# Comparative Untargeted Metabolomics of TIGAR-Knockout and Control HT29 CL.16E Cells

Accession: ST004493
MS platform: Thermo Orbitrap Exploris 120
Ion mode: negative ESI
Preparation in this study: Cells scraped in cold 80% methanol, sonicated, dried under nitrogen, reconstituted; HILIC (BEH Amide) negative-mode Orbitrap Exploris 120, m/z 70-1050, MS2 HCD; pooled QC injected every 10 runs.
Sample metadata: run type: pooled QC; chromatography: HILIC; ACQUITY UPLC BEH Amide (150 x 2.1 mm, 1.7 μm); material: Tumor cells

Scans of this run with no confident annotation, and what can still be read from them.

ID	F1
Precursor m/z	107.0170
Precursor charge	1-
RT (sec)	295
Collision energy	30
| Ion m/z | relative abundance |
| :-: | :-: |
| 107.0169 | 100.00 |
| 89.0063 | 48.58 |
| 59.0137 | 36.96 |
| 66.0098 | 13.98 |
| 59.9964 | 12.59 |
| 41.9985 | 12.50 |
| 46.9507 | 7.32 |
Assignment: Losses from the precursor: H2O to 89.0063, CH4S to 59.0137. By mass alone: 59.0137 C2H3O2-. Formula: undetermined. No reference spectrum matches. The spectrum may be mixed.

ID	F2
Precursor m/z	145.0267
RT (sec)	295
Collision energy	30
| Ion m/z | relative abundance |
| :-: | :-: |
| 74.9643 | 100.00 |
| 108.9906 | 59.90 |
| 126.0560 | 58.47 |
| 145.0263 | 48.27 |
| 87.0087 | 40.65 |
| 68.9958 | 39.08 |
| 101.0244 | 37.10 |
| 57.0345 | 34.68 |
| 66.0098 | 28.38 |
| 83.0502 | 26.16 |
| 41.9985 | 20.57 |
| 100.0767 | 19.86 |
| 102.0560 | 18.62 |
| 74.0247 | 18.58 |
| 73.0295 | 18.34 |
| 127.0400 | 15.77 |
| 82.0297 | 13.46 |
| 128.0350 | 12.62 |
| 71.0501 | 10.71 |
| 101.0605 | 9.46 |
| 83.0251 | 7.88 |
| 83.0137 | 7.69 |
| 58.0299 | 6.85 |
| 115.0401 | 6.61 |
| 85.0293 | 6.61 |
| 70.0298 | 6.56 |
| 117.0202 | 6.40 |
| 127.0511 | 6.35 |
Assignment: Best ion formula, uncertain: C5HN6-. This spectrum alone may not be enough to confirm it. Much of the strong signal is not assigned to this ion. The spectrum may be mixed.

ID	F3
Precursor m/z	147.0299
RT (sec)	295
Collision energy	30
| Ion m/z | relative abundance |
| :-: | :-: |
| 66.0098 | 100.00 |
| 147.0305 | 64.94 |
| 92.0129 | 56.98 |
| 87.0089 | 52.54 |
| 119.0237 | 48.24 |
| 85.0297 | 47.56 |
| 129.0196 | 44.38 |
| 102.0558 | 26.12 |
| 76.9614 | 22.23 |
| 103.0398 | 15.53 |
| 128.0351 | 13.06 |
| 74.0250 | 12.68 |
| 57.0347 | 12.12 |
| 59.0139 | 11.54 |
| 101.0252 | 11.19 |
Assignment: Ion formula C5H7O5-; adduct and structure open. This ion alone may not settle the call. The spectrum may be mixed.

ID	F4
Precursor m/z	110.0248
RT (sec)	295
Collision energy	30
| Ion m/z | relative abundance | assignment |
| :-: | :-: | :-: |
| 41.9985 | 100.00 | CNO- (loss of C4H4O) |
| 110.0247 | 66.41 | C5H4NO2- precursor |
| 66.0349 | 31.52 | C4H4N- (loss of CO2) |
| 55.0188 | 7.80 | C3H3O- (loss of C2HNO) |
| 82.0299 | 7.12 | C4H4NO- (loss of CO) |
Assignment: Likely formula C5H5NO2 ([M-H]-, ion C5H4NO2-). Estimated probability 0.88.
Structure candidates for C5H5NO2 [M-H]-, most likely first: 13% 2,3-Dihydroxypyridine, Oc1cccnc1O; 9% 2,5-Dihydroxypyridine, Oc1ccc(O)nc1; 9% Pyrrole-2-carboxylic acid, O=C(O)c1ccc[nH]1; 3% Pyrrole-3-carboxylic acid, O=C(O)c1cc[nH]c1; 66% none of these

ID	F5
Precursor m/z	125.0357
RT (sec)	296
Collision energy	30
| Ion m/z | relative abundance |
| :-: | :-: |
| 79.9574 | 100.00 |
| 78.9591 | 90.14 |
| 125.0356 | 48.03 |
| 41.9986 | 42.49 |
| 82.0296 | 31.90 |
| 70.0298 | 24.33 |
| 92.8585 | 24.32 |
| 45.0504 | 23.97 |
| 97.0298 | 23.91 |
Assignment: Ion formula C5H5N2O2-; adduct and structure open. The spectrum may be mixed.

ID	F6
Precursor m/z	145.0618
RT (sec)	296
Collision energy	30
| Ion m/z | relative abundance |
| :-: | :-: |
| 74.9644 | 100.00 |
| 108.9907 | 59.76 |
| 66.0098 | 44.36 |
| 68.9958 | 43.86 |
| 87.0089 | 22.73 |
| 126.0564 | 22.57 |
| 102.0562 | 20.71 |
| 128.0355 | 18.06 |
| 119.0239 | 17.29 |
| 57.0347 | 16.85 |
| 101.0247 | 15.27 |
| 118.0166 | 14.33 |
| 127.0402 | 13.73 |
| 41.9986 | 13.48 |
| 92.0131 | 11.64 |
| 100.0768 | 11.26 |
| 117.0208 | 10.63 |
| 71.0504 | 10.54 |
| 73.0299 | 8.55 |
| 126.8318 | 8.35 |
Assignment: Ion formula C5H9N2O3-; adduct and structure open. The spectrum may be mixed.

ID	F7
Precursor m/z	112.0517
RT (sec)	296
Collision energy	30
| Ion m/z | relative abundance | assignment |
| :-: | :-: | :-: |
| 112.0517 | 100.00 | C4H6N3O- precursor |
| 41.9985 | 24.52 | CNO- (loss of C3H6N2) |
| 85.0295 | 15.87 |  |
| 68.9958 | 9.06 |  |
| 57.0347 | 4.03 | C3H5O- (loss of CHN3) |
| 41.0146 | 3.89 |  |
| 44.9982 | 2.42 |  |
| 95.9526 | 1.85 |  |
| 68.0014 | 1.79 |  |
| 55.0188 | 1.78 | C3H3O- (loss of CH3N3) |
| 68.0140 | 1.09 | C3H2NO- (loss of CH4N2) |
| 41.0033 | 1.00 | C2HO- (loss of C2H5N3) |
| 62.0073 | 0.92 |  |
| 72.8760 | 0.78 |  |
| 104.0817 | 0.76 |  |
Assignment: Likely formula C4H7N3O ([M-H]-, ion C4H6N3O-). Estimated probability 0.87.
Structure candidates for C4H7N3O [M-H]-, most likely first: 13% Creatinine, CN1CC(=O)NC1=N; 87% none of these

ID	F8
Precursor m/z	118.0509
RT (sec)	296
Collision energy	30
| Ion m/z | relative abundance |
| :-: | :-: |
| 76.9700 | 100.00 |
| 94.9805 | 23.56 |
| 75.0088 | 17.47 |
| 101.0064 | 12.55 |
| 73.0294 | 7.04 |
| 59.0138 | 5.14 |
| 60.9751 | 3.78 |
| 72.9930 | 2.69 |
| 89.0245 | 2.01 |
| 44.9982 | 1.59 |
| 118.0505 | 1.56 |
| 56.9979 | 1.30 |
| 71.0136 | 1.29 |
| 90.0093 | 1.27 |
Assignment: Best ion formula, uncertain: C4H8NO3-. Much of the strong signal is not assigned to this ion. The spectrum may be mixed.

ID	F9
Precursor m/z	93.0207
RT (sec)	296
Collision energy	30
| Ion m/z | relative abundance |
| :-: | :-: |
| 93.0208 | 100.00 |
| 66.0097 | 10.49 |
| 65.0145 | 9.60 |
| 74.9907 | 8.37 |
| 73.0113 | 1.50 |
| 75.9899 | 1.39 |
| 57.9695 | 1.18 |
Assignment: Likely formula C3H2N4 ([M-H]-, ion C3HN4-).

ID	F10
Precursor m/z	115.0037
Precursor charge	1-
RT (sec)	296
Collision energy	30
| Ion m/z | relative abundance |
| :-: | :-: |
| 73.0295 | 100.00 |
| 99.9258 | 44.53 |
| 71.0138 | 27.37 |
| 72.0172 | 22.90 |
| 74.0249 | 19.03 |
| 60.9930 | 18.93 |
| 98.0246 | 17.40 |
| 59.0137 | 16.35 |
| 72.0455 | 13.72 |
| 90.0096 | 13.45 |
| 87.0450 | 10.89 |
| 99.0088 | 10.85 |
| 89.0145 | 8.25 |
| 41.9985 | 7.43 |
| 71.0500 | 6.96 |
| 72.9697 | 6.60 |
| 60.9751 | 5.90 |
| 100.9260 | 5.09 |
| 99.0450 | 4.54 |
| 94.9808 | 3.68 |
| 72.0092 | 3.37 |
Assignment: Ion formula C4H3O4-; adduct and structure open. Much of the strong signal is not assigned to this ion.

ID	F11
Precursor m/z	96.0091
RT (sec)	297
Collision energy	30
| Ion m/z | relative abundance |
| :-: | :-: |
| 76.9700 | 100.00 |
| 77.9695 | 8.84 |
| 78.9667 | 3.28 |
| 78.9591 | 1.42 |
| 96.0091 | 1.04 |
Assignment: Best ion formula, uncertain: C4H2NO2-. The spectrum may be mixed.

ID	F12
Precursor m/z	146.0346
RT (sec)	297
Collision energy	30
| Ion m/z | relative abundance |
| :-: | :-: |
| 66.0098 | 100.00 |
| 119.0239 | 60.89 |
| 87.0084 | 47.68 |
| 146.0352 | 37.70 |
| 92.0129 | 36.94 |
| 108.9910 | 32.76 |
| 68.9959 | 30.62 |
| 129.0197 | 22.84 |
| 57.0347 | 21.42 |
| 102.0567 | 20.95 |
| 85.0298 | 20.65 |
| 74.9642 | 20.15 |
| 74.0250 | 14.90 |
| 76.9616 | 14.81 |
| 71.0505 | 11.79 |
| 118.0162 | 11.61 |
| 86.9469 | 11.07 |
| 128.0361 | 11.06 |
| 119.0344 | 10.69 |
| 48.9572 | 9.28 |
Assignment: Losses from the precursor: HCN to 119.0239. By mass alone: 87.0084 C3H3O3-, 85.0298 C4H5O2-, 74.0250 C2H4NO2-. Formula: undetermined. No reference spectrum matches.

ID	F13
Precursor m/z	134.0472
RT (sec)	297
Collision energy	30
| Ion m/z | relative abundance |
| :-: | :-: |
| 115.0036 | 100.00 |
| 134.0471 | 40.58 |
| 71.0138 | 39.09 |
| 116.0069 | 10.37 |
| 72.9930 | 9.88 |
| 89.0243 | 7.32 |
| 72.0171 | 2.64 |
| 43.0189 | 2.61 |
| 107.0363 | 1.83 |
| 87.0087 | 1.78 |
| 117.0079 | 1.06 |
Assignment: Best ion formula, uncertain: C5H4N5-. This spectrum alone may not be enough to confirm it. Much of the strong signal is not assigned to this ion.

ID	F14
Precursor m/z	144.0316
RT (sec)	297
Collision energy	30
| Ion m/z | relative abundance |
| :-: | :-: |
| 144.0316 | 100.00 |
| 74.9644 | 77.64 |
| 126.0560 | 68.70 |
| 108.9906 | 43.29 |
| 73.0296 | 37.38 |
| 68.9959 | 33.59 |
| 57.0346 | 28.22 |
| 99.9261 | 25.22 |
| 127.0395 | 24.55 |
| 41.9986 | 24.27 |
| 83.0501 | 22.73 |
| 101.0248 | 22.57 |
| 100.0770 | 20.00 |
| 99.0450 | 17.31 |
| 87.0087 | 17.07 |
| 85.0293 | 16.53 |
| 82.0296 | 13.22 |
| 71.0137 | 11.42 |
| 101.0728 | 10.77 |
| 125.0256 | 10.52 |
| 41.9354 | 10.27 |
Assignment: Best ion formula, uncertain: C6H2N5-. This spectrum alone may not be enough to confirm it. Much of the strong signal is not assigned to this ion.

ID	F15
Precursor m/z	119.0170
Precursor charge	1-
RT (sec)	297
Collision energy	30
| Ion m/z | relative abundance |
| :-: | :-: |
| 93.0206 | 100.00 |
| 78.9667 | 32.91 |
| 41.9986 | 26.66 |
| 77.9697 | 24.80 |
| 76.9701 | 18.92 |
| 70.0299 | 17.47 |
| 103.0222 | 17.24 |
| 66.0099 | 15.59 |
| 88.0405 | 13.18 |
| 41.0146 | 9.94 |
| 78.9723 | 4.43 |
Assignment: Losses from the precursor: C3H6 to 76.9701. Formula: undetermined. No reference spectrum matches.
